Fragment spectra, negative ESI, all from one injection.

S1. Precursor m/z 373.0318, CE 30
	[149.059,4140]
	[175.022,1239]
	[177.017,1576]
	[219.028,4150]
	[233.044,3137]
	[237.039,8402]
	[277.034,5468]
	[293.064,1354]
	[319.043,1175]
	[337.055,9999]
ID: C15H14ClO9-; most likely C15H14O9 as [M+Cl]-. No structure assigned. Elutes at 102 s.
Possible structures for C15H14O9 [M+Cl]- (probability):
  O=C1CC(c2ccc(O)c(O)c2)C2(O1)C(=O)OC1C(O)COC12O (in silico) (0.07)
  O=C1CC(c2cc(O)cc(O)c2)C2(O1)C(=O)OC1C(O)COC12O (0.06)
  O=C1CC(c2ccc(O)c(O)c2)C2(O1)C(=O)OC(C(O)CO)C2=O (in silico) (0.04)
  not listed (0.83)
Peak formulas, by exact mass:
  m/z 149.059 C9H9O2-
  m/z 175.022 C6H7O6-
  m/z 177.017 C9H5O4-
  m/z 219.028 C11H7O5-
  m/z 233.044 C12H9O5-
  m/z 237.039 C11H9O6-
  m/z 277.034 C13H9O7- (loss of C2H5ClO2)
  m/z 293.064 C14H13O7- (loss of CHClO2)
  m/z 319.043 C15H11O8- (loss of H3ClO)
  m/z 337.055 C15H13O9- (loss of HCl)

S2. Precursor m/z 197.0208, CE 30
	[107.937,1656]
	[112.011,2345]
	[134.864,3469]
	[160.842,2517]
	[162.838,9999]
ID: Likely inorganic or metal-containing ion. Elutes at 112 s.

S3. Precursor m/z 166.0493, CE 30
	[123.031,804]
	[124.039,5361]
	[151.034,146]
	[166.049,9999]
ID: C8H8NO3-; most likely C8H9NO3 as [M-H]-. No structure assigned. Elutes at 119 s.
Possible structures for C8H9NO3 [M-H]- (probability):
  3-Hydroxyacetaminophen, CC(=O)Nc1ccc(O)c(O)c1 (0.38)
  not listed (0.62)
Peak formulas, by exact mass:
  m/z 124.039 C6H6NO2- (loss of C2H2O)
  m/z 166.049 C8H8NO3- (precursor)

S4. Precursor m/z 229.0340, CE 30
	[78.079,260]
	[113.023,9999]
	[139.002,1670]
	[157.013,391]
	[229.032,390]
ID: Best ion formula, uncertain: C9H9O7-. Elutes at 109 s.
Possible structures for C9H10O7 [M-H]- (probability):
  CC(=O)C1OC2=C(O1)C(C(O)CO)OC2=O (0.26)
  C=CC(=O)OCC(O)c1oc(O)c(O)c1O (0.09)
  O=CC=COC1C(=O)C(=O)OC1C(O)CO (0.04)
  not listed (0.61)
Peak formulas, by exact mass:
  m/z 113.023 C5H5O3-
  m/z 229.032 C9H9O7- (precursor)

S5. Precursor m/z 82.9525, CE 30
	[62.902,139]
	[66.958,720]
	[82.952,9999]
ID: Likely inorganic or metal-containing ion. This scan alone may not settle the call. Elutes at 97 s.

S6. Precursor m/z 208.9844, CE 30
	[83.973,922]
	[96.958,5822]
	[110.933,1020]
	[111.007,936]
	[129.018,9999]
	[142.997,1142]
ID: Tentatively Dehydroascorbic acid, O=C1OC(C(O)CO)C(=O)C1=O (C6H6O6, [M+Cl]-). Another ion of the same compound would help confirm this. Elutes at 102 s.
Peak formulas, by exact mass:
  m/z 111.007 C5H3O3- (loss of CH3ClO3)
  m/z 129.018 C5H5O4- (loss of CHClO2)
  m/z 142.997 C5H3O5- (loss of CH3ClO)

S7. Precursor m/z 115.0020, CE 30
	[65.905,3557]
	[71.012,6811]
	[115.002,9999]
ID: C4H3O4-; most likely C4H4O4 as [M-H]-. No structure assigned. This scan alone may not settle the call. Elutes at 122 s.
Possible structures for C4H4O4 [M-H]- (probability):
  Fumaric acid, O=C(O)C=CC(=O)O (0.15)
  5,5-dihydroxyfuran-2-one, O=C1C=CC(O)(O)O1 (0.09)
  2-formyl-3-hydroxyprop-2-enoic acid, O=CC(=CO)C(=O)O (0.07)
  3-hydroxy-4-oxobut-2-enoic acid, O=CC(O)=CC(=O)O (0.06)
  not listed (0.63)
Peak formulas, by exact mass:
  m/z 71.012 C3H3O2- (loss of CO2)
  m/z 115.002 C4H3O4- (precursor)

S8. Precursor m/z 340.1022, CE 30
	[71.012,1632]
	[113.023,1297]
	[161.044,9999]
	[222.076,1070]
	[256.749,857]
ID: [M+HCOO]- of C14H17NO6; probably Prulaurasin, N#CC(OC1OC(CO)C(O)C(O)C1O)c1ccccc1 or a near isomer. Likely class: Organooxygen compounds. Elutes at 122 s.
Possible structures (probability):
  Prulaurasin, N#CC(OC1OC(CO)C(O)C(O)C1O)c1ccccc1 as [M+HCOO]- (0.48)
  COc1ccc(C(C#N)OC2OC(CO)C(O)C(O)C2O)cc1O as [M-H]- (0.09)
  N#CC(OC1C(CO)OC(O)C(O)C1O)c1ccccc1 as [M+HCOO]- (0.04)
  [C-]#[N+]C(OC1OC(CO)C(O)C(O)C1O)c1ccccc1 as [M+HCOO]- (0.03)
  not listed (0.36)
Peak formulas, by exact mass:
  m/z 71.012 C3H3O2-
  m/z 113.023 C5H5O3-
  m/z 161.044 C6H9O5-
  m/z 222.076 C11H12NO4-

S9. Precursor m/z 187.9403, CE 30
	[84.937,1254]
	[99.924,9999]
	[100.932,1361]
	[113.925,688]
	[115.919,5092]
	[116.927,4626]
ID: Likely inorganic or metal-containing ion. Elutes at 108 s.

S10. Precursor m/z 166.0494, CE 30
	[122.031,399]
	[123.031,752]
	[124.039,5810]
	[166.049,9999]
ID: C8H8NO3-; most likely C8H9NO3 as [M-H]-. No structure assigned. Elutes at 109 s.
Peak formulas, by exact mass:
  m/z 124.039 C6H6NO2- (loss of C2H2O)
  m/z 166.049 C8H8NO3- (precursor)

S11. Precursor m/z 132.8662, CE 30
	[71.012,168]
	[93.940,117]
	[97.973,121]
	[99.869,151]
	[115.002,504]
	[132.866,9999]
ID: Formula: undetermined. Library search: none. Elutes at 110 s.

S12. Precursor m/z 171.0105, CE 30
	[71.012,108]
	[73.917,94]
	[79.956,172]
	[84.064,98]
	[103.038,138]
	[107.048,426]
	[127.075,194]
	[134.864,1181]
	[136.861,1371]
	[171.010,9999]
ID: Best ion formula, uncertain: C7H7O3S-. Elutes at 113 s.

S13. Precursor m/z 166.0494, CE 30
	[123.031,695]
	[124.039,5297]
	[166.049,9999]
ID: C8H8NO3-; most likely C8H9NO3 as [M-H]-. No structure assigned. Elutes at 112 s.
Peak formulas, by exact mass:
  m/z 124.039 C6H6NO2- (loss of C2H2O)
  m/z 166.049 C8H8NO3- (precursor)

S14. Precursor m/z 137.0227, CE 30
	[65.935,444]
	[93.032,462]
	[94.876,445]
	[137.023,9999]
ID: Best ion formula, uncertain: C7H5O3-. This scan alone may not settle the call. Elutes at 100 s.

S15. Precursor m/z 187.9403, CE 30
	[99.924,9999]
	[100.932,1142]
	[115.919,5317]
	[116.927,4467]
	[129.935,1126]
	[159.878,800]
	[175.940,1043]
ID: Likely inorganic or metal-containing ion. Elutes at 125 s.

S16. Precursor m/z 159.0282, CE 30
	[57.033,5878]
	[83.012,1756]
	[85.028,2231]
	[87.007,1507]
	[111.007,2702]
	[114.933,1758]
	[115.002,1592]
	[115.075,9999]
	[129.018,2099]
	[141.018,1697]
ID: Best ion formula, uncertain: C6H7O5-. Elutes at 123 s.
Peak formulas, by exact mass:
  m/z 57.033 C3H5O-
  m/z 83.012 C4H3O2- (loss of C2H4O3)
  m/z 85.028 C4H5O2- (loss of C2H2O3)
  m/z 87.007 C3H3O3- (loss of C3H4O2)
  m/z 111.007 C5H3O3- (loss of CH4O2)
  m/z 115.002 C4H3O4- (loss of C2H4O)
  m/z 129.018 C5H5O4- (loss of CH2O)
  m/z 141.018 C6H5O4- (loss of H2O)

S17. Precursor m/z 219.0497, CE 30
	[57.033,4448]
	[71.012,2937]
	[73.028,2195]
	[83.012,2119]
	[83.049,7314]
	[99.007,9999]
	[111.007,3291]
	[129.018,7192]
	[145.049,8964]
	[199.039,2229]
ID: Best ion formula, uncertain: C8H11O7-. The spectrum may be mixed. Elutes at 126 s.
Peak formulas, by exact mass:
  m/z 57.033 C3H5O-
  m/z 71.012 C3H3O2-
  m/z 73.028 C3H5O2-
  m/z 83.012 C4H3O2-
  m/z 83.049 C5H7O-
  m/z 99.007 C4H3O3-
  m/z 111.007 C5H3O3-
  m/z 129.018 C5H5O4- (loss of C3H6O3)
  m/z 145.049 C6H9O4- (loss of C2H2O3)

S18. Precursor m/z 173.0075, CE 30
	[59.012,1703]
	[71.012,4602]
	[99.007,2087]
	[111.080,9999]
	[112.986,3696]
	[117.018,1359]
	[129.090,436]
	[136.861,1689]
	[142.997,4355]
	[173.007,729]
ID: The ion is C6H5O6-. Likely class: Lactones. Elutes at 98 s.
Peak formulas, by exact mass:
  m/z 59.012 C2H3O2-
  m/z 71.012 C3H3O2-
  m/z 99.007 C4H3O3- (loss of C2H2O3)
  m/z 112.986 C4HO4- (loss of C2H4O2)
  m/z 117.018 C4H5O4- (loss of C2O2)
  m/z 142.997 C5H3O5- (loss of CH2O)
  m/z 173.007 C6H5O6- (precursor)

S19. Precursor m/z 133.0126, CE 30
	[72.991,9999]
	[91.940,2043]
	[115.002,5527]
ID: Best ion formula, uncertain: C4H5O5-. The spectrum may be mixed. Elutes at 106 s.
Peak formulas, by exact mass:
  m/z 72.991 C2HO3- (loss of C2H4O2)
  m/z 115.002 C4H3O4- (loss of H2O)

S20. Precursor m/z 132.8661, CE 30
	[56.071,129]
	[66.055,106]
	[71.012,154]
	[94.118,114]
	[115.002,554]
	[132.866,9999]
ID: Formula: undetermined. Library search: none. Elutes at 96 s.

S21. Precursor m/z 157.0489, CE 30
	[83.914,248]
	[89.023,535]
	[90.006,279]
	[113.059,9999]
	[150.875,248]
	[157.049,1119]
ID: Best ion formula, uncertain: C7H9O4-. Elutes at 98 s.
Peak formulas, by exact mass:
  m/z 89.023 C3H5O3- (loss of C4H4O)
  m/z 113.059 C6H9O2- (loss of CO2)
  m/z 157.049 C7H9O4- (precursor)

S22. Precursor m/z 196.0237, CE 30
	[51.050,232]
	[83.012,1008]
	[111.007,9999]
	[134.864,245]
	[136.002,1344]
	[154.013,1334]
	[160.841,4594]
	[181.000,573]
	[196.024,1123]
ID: Best ion formula, uncertain: C8H6NO5-. Elutes at 114 s.
Peak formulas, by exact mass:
  m/z 83.012 C4H3O2-
  m/z 111.007 C5H3O3- (loss of C3H3NO2)
  m/z 154.013 C6H4NO4- (loss of C2H2O)
  m/z 196.024 C8H6NO5- (precursor)

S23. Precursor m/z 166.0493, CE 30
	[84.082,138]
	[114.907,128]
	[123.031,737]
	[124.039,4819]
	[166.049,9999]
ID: C8H8NO3-; most likely C8H9NO3 as [M-H]-. No structure assigned. Elutes at 123 s.
Possible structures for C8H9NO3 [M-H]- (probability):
  3-Hydroxyacetaminophen, CC(=O)Nc1ccc(O)c(O)c1 (0.37)
  not listed (0.63)
Peak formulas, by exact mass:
  m/z 124.039 C6H6NO2- (loss of C2H2O)
  m/z 166.049 C8H8NO3- (precursor)

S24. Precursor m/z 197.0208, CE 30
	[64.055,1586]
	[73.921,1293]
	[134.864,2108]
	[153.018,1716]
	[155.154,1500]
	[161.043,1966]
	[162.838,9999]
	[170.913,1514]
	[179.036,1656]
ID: Best ion formula, uncertain: C6H10ClO5-. Another ion of the same compound would help confirm this. Much of the strong signal is not assigned to this ion. Elutes at 109 s.

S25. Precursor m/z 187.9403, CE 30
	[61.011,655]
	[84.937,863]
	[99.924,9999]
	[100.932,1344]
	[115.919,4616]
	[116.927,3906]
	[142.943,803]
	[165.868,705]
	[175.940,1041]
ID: Likely inorganic or metal-containing ion. Elutes at 99 s.

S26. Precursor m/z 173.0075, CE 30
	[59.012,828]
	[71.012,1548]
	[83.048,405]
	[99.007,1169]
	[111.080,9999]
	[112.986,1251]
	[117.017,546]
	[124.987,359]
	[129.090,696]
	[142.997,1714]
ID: The ion is C6H5O6-. The spectrum may be mixed. Elutes at 101 s.

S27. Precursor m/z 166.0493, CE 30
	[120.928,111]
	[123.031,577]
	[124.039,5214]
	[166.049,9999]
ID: C8H8NO3-; most likely C8H9NO3 as [M-H]-. No structure assigned. Elutes at 99 s.
Possible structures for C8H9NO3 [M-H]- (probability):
  3-Hydroxyacetaminophen, CC(=O)Nc1ccc(O)c(O)c1 (0.37)
  not listed (0.63)
Peak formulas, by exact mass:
  m/z 124.039 C6H6NO2- (loss of C2H2O)
  m/z 166.049 C8H8NO3- (precursor)

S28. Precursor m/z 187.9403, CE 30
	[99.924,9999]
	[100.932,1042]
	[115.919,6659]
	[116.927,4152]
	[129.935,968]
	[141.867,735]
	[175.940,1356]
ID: Likely inorganic or metal-containing ion. Elutes at 111 s.

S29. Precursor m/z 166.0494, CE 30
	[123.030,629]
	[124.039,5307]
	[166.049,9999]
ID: Best ion formula, uncertain: C8H8NO3-. Elutes at 116 s.
Possible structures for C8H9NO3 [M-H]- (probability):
  3-Hydroxyacetaminophen, CC(=O)Nc1ccc(O)c(O)c1 (0.25)
  N-(2,5-Dihydroxyphenyl)acetamide, CC(=O)Nc1cc(O)ccc1O (0.04)
  not listed (0.71)
Peak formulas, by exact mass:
  m/z 124.039 C6H6NO2- (loss of C2H2O)
  m/z 166.049 C8H8NO3- (precursor)

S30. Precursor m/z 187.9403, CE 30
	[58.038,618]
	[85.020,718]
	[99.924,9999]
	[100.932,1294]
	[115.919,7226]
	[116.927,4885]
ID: Likely inorganic or metal-containing ion. Elutes at 103 s.

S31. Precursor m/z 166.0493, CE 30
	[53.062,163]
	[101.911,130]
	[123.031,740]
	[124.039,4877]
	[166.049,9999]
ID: C8H8NO3-; most likely C8H9NO3 as [M-H]-. No structure assigned. Elutes at 102 s.
Possible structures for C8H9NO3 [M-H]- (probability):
  3-Hydroxyacetaminophen, CC(=O)Nc1ccc(O)c(O)c1 (0.38)
  not listed (0.62)
Peak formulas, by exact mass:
  m/z 124.039 C6H6NO2- (loss of C2H2O)
  m/z 166.049 C8H8NO3- (precursor)

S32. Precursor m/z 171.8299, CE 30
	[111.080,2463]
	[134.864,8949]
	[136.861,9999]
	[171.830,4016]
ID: Likely inorganic or metal-containing ion. Elutes at 114 s.

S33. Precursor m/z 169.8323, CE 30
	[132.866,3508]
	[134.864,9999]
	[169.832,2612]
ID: Likely inorganic or metal-containing ion. Elutes at 107 s.

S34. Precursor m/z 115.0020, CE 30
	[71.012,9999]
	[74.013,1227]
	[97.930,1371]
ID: Best ion formula, uncertain: C4H3O4-. May be an in-source fragment. Elutes at 101 s.
Peak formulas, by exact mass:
  m/z 71.012 C3H3O2- (loss of CO2)

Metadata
Species: Homo sapiens
MS platform: Thermo Q Exactive Plus Orbitrap
Material: jejunum lumen supernatant
Method: HILIC, negative mode
Time: time point 5
Run details: factor: Time point 5
Project: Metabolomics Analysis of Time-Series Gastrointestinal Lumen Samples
